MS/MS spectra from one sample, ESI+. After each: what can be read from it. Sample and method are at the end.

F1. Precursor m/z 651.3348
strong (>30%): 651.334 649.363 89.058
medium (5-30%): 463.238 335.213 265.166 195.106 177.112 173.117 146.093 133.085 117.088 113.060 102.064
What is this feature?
Low-mass fragments fit 173.117 C9H17O3+, 113.060 C6H9O2+. tR 309 s.

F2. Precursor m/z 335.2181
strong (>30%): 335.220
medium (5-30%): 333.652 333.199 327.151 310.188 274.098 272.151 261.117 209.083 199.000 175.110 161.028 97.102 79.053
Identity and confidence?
Ion formula probably C18H32NaO4+. This scan alone may not settle the call. tR 309 s.

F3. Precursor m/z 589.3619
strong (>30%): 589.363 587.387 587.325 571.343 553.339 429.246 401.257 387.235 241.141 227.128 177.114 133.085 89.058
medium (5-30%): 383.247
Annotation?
Neutral losses: 2 H2O to 553.339. tR 311 s.

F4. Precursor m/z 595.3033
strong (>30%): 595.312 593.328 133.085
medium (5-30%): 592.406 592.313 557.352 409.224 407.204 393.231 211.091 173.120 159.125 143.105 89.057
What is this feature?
Unassigned. tR 311 s.

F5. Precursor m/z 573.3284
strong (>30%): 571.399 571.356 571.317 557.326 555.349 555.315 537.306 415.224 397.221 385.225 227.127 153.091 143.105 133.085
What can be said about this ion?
Ion formula probably C30H45N4O7+. Estimated probability 0.59. tR 312 s.
Peak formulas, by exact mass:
- m/z 153.091 C9H13O2+
- m/z 227.127 C12H19O4+
- m/z 385.225 C23H31NO4+•
- m/z 415.224 C23H31N2O5+
- m/z 537.306 C30H41N4O5+ loss of 2 H2O
- m/z 555.315 C30H43N4O6+ loss of H2O

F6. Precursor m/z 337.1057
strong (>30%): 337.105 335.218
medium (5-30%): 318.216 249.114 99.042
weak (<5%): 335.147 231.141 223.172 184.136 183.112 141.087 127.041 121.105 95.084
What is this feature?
Ion formula probably C18H18NaO5+. This scan alone may not settle the call. tR 312 s.

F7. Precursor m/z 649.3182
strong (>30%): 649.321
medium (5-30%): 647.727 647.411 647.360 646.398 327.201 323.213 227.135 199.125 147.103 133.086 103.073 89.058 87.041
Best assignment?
Low-mass fragments fit 133.086 C6H13O3+. Commonly read as 133.086 (polyethylene glycol unit), though other structures fit. tR 313 s.

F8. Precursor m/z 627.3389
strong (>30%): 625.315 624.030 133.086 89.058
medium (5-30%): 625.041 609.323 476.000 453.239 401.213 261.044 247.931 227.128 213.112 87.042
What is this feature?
Ion formula probably C33H47N4O8+. The call may need more than this one scan. tR 313 s.
